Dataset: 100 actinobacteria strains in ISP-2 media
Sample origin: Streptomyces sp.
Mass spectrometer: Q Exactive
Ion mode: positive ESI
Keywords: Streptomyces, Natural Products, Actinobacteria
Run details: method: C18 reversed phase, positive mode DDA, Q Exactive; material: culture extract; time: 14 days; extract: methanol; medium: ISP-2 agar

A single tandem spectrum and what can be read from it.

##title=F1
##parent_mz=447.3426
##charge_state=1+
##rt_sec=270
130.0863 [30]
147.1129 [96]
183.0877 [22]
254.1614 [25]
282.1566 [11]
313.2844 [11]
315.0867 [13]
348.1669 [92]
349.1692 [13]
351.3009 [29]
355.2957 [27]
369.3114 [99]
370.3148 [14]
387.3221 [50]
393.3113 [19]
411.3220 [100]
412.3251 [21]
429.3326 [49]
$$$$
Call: Best ion formula, uncertain: C23H47N2O6+. (p = 0.58).
Peak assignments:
130.0863 C6H12NO2+
147.1129 C6H15N2O2+
313.2844 C18H37N2O2+ (C5H10O4 lost)
351.3009 C21H39N2O2+ (C2H8O4 lost)
355.2957 C20H39N2O3+ (C3H8O3 lost)
369.3114 C21H41N2O3+ (C2H6O3 lost)
387.3221 C21H43N2O4+ (C2H4O2 lost)
393.3113 C23H41N2O3+ (3 H2O lost)
411.3220 C23H43N2O4+ (2 H2O lost)
429.3326 C23H45N2O5+ (H2O lost)
